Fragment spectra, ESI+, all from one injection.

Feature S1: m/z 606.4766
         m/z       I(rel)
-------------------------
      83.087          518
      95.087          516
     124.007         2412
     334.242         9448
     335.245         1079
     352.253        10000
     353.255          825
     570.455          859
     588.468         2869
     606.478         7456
Fragments with one fitting formula: 95.087 C7H11+, 83.087 C6H11+. No confident formula. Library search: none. RT = 68 s

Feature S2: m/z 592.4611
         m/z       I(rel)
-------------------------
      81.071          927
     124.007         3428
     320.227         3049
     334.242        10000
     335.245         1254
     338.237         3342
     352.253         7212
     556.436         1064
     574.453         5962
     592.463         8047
Fragments with one fitting formula: 81.071 C6H9+. No confident formula. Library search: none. RT = 69 s

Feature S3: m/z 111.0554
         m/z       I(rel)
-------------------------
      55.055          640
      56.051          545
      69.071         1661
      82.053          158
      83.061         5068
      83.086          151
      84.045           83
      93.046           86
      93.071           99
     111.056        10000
Fragments with one fitting formula: 83.061 C4H7N2+, 56.051 C3H6N+, 55.055 C4H7+. No confident formula. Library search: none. RT = 135 s

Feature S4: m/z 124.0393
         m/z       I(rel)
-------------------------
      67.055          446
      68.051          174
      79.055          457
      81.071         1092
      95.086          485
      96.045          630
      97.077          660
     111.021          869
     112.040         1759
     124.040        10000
Fragments with one fitting formula: 96.045 C5H6NO+, 68.051 C4H6N+. No confident formula. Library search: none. RT = 139 s

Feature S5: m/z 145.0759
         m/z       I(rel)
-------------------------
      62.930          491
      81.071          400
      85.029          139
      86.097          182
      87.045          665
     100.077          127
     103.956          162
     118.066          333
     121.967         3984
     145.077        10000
Fragments with one fitting formula: 118.066 C8H8N+, 87.045 C4H7O2+, 81.071 C6H9+. No confident formula. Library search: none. RT = 142 s

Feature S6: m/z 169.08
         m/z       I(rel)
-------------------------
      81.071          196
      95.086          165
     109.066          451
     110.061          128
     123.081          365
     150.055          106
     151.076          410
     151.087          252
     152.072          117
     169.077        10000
Fragments with one fitting formula: 95.086 C7H11+, 81.071 C6H9+. No confident formula. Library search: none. RT = 145 s

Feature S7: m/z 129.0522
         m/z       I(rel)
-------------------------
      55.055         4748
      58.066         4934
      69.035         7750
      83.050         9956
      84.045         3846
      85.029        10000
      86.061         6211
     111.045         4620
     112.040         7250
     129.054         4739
Fragments with one fitting formula: 84.045 C4H6NO+. Commonly read as 84.045 (glutamate or glutamine fragment), though other structures fit. No confident formula. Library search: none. RT = 149 s

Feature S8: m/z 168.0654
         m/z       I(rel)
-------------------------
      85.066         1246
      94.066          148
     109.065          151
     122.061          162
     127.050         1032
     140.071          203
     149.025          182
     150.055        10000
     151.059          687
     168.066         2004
Fragments with one fitting formula: 127.050 C5H7N2O2+, 85.066 C5H9O+. No confident formula. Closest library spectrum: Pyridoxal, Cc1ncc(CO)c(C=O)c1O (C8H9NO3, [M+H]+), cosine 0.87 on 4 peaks; too weak to name it. RT = 161 s

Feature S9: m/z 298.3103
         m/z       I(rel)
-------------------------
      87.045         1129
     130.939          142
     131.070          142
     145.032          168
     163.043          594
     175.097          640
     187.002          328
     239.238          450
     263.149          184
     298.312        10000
Fragments with one fitting formula: 87.045 C4H7O2+. No confident formula. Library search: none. RT = 196 s

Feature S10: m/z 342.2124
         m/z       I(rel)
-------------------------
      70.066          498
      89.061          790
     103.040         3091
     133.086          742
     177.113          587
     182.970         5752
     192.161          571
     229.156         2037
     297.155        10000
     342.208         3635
Fragments with one fitting formula: 103.040 C4H7O3+, 89.061 C4H9O2+. No confident formula. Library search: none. RT = 228 s

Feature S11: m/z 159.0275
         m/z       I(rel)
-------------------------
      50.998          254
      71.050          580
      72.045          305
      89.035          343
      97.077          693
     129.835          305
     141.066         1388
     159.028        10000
No confident formula. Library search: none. RT = 307 s

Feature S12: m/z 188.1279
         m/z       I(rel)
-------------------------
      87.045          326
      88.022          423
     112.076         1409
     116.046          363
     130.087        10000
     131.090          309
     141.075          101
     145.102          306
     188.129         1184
Fragments with one fitting formula: 130.087 C6H12NO2+, 112.076 C6H10NO+. No confident formula. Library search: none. RT = 370 s

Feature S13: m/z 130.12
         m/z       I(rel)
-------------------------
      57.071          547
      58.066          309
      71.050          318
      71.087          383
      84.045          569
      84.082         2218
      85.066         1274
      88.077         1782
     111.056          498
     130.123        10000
No confident formula. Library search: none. RT = 398 s

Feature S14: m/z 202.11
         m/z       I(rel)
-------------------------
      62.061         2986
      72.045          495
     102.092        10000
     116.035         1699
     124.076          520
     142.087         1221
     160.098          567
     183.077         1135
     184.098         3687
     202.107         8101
Fragments with one fitting formula: 160.098 C7H14NO3+, 124.076 C7H10NO+, 102.092 C5H12NO+, 62.061 C2H8NO+. No confident formula. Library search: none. RT = 448 s

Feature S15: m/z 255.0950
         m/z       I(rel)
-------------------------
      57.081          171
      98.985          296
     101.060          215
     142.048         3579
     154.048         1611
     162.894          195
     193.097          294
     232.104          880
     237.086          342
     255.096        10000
Fragments with one fitting formula: 101.060 C5H9O2+. No confident formula. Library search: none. RT = 452 s

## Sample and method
Organism or sample type: Flavobacterium_sp
Acquired on: Q Exactive
Preparation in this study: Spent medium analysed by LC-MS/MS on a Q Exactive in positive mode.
Run details: material: spent medium; strain: URHB0058; treatment: bacterial isolate incubation in plant exudates; method: Q Exactive, positive mode, LC-MS/MS
Title: Avena isolates exudates uptake
MassIVE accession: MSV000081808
